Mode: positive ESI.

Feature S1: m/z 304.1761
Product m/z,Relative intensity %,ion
54.0288,2,
63.9147,2,
70.0654,11,C4H8N+
84.0445,2,
84.0807,13,C5H10N+
86.0967,4,C5H12N+
98.0601,13,C5H8NO+
106.0554,3,
120.0811,6,C8H10N+
128.0708,3,
159.1131,4,C7H15N2O2+
160.9384,3,
175.0859,3,
176.8675,3,
193.8781,3,
200.1065,5,C13H14NO+
217.1339,26,C13H17N2O+
245.1283,100,C14H17N2O2+
245.7987,3,
246.1317,4,
287.1501,14,C15H19N4O2+
304.1767,90,C15H22N5O2+ precursor
-> Likely N=C(N)NCCCC1NC(=O)C(Cc2ccccc2)NC1=O or a close isomer (C15H21N5O2, [M+H]+). Likely class: Carboxylic acids and derivatives. Observed at 44 s.
Possible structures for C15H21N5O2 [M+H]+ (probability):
- 0.74 N=C(N)NCCCC1NC(=O)C(Cc2ccccc2)NC1=O
- 0.26 not listed

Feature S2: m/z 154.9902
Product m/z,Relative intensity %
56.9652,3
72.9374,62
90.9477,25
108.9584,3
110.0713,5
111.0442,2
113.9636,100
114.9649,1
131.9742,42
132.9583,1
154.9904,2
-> Likely inorganic or metal-containing ion. Observed at 45 s.

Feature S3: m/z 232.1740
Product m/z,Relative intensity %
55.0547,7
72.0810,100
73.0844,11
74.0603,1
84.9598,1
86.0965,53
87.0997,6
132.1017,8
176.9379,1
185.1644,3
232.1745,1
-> Ion C11H23N2O3+, likely [M+H]+ of C11H22N2O3; structure open. Likely class: Carboxylic acids and derivatives. What was isolated is the M+1 isotope of that ion. Observed at 50 s.

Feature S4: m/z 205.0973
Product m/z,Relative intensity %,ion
84.0809,6,C5H10N+
107.0497,5,C7H7O+
118.0647,7,C8H8N+
120.0807,50,C8H10N+
126.0549,8,C6H8NO2+
144.0811,12,C10H10N+
146.0599,100,C9H8NO+
162.8497,6,
178.0495,10,
188.0708,100,C11H10NO2+
205.0986,11,C11H13N2O2+ precursor
-> Tentatively Tryptophan, NC(Cc1c[nH]c2ccccc12)C(=O)O (C11H12N2O2, [M+H]+). Likely class: Indoles and derivatives. Observed at 50 s.
Possible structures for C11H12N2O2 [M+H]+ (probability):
- 0.63 Tryptophan, NC(Cc1c[nH]c2ccccc12)C(=O)O
- 0.37 not listed

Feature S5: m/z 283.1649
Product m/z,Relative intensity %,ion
55.0546,3,C4H7+
68.0293,3,
70.0654,3,C4H8N+
83.0606,14,C4H7N2+
84.0808,5,C5H10N+
101.0597,4,C5H9O2+
110.0713,17,
112.0865,3,
133.0858,4,
183.1123,22,C9H15N2O2+
236.1757,6,
283.1644,100,C14H23N2O4+ precursor
-> Tentative composition C14H23N2O4+. A better scan would help confirm this. Observed at 50 s.

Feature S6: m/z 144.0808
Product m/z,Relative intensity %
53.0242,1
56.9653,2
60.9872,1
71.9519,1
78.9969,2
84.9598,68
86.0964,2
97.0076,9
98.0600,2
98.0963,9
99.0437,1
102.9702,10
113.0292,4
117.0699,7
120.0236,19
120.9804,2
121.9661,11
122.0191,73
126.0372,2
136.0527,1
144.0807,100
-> Tentative composition C10H10N+. The call may need more than this one scan. Much of the strong signal is not assigned to this ion. Observed at 51 s.

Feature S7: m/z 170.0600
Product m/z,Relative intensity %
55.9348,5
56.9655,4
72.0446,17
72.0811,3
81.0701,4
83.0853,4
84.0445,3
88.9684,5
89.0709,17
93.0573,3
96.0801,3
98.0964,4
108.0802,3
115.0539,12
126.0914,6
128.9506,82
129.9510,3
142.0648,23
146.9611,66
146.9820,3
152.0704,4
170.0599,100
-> Composition C11H8NO+; not identified further. Observed at 51 s.

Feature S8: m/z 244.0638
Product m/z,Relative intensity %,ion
57.0340,2,
61.0110,9,C2H5S+
68.9249,2,
69.0701,3,
70.0654,3,
84.0809,3,
86.0964,3,
87.0263,14,C4H7S+
111.0562,1,
130.0497,9,C5H8NO3+
133.0317,100,C5H9O2S+
134.0342,2,
144.8143,1,
198.1122,9,
244.0638,10,C10H14NO4S+ precursor
-> Tentative composition C10H14NO4S+. A better scan would help confirm this. Observed at 51 s.

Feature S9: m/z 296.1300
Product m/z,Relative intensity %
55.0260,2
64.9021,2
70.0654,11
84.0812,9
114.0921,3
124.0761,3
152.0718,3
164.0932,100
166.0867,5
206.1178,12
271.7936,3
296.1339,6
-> By mass alone: 84.0812 C5H10N+, 70.0654 C4H8N+. No formula scored well. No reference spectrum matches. Observed at 53 s.

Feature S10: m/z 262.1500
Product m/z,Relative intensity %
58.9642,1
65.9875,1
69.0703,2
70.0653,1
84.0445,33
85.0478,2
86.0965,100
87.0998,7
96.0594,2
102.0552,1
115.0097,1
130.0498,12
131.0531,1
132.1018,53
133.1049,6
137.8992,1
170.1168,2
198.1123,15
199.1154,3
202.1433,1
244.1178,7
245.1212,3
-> No formula scored well. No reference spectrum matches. Observed at 53 s.

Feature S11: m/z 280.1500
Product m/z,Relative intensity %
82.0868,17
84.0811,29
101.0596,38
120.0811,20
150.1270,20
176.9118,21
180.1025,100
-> By mass alone: 150.1270 C10H16N+, 120.0811 C8H10N+, 101.0596 C5H9O2+, 84.0811 C5H10N+. No formula scored well. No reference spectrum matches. Observed at 54 s.

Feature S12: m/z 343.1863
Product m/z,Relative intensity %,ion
51.0011,4,
70.0655,18,C4H8N+
84.0807,10,C5H10N+
94.0179,5,
110.0714,23,C5H8N3+
130.0653,26,C9H8N+
153.0662,10,C7H9N2O2+
155.0816,28,C7H11N2O2+
156.0764,5,C6H10N3O2+
170.0597,6,C11H8NO+
182.2291,5,
284.1389,63,C16H18N3O2+
296.1964,9,
326.1620,19,C17H20N5O2+
343.1871,100,C17H23N6O2+ precursor
-> Tentatively NC(N)=NCCCC1NC(=O)C(Cc2c[nH]c3ccccc23)NC1=O or a related isomer (C17H22N6O2, [M+H]+). Likely class: Indoles and derivatives. Observed at 56 s.
Possible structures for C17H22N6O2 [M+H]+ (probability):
- 0.54 NC(N)=NCCCC1NC(=O)C(Cc2c[nH]c3ccccc23)NC1=O
- 0.46 not listed

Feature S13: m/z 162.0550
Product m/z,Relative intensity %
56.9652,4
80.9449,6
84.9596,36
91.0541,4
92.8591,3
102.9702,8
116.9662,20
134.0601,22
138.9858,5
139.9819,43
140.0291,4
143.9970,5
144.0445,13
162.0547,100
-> Probably not a sample metabolite as such: magnesium adduct ion, MgC3H12N3OS+. Observed at 57 s.

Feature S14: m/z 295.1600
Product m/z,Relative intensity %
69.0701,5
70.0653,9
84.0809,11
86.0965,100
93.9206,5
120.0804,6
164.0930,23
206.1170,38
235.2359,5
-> By mass alone: 120.0804 C8H10N+, 86.0965 C5H12N+, 84.0809 C5H10N+, 70.0653 C4H8N+, 69.0701 C5H9+. No formula scored well. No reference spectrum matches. Observed at 58 s.

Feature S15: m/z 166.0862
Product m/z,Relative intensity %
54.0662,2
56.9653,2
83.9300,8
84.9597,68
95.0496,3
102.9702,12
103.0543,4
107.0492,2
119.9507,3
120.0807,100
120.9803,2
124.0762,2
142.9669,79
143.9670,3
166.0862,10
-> Tentatively Phenylalanine, NC(Cc1ccccc1)C(=O)O or a related isomer (C9H11NO2, [M+H]+). Much of the strong signal is not assigned to this ion. Observed at 58 s.

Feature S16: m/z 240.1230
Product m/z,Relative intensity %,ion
55.0547,28,C4H7+
101.0594,27,C5H9O2+
124.0750,6,C7H10NO+
127.0512,5,
138.0547,7,C7H8NO2+
140.0705,73,C7H10NO2+
168.1683,4,
198.0752,18,C9H12NO4+
240.1230,100,C12H18NO4+ precursor
-> Tentative composition C12H18NO4+. A better scan would help confirm this. Observed at 61 s.

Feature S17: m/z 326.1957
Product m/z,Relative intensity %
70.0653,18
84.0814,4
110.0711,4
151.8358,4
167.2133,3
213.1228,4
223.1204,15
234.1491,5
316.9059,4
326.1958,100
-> By mass alone: 110.0711 C5H8N3+, 84.0814 C5H10N+, 70.0653 C4H8N+. Ranked ion formulas (unconfirmed): C17H28NO5+ 0.48. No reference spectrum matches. Observed at 61 s.

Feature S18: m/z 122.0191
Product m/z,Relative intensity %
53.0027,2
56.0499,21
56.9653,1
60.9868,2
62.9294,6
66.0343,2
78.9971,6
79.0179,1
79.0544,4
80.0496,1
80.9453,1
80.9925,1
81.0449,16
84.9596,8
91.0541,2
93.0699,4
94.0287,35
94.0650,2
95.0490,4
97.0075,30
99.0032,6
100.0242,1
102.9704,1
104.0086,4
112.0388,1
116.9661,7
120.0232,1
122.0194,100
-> Losses from the precursor: H2O to 104.0086. No formula scored well. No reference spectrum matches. Observed at 62 s.

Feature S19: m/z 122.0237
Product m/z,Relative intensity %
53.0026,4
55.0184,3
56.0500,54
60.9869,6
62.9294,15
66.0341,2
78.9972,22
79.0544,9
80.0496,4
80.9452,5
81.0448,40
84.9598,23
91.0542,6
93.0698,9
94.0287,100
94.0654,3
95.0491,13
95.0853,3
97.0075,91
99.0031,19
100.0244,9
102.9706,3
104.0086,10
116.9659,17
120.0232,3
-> Losses from the precursor: CO to 94.0287. By mass alone: 94.0287 C5H4NO+, 56.0500 C3H6N+. No formula scored well. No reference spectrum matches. Observed at 63 s.

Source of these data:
Organism or sample type: Mus musculus
MS platform: Q Exactive
Run details: treatment: MV; time: post stress; method: C18 reverse phase, positive mode, Q Exactive; latitude and longitude as deposited: 42.06 N, 87.67 W; material: stool; strain: C57BL/6N; extract: methanol-water (1:1); sleep: sleep deprivation
Study: ONR Primary - Stool
